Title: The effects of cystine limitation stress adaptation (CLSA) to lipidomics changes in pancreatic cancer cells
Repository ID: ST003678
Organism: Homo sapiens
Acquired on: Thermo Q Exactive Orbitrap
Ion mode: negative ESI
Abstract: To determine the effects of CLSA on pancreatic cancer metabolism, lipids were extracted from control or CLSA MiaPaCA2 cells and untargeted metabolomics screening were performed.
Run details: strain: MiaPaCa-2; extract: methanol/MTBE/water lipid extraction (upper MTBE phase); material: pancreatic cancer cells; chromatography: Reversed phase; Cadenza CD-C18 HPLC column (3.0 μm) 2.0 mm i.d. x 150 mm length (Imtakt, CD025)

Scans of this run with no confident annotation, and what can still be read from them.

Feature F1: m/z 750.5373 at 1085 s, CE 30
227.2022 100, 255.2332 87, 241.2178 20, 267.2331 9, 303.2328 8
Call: Tentative formulas, best first: C39H76NO12- (score 0.86, explains 76%). Assuming C39H76NO12-: fragments: 267.2331 C17H31O2-, 255.2332 C16H31O2-, 241.2178 C15H29O2-, 227.2022 C14H27O2-.

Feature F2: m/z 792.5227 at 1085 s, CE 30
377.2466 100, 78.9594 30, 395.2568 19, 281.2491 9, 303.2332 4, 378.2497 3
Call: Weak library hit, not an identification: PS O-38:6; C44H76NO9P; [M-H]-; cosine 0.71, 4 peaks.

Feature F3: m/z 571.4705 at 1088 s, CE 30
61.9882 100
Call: Tentative formulas, best first: C32H63N2O6- (score 0.12, explains 54%).
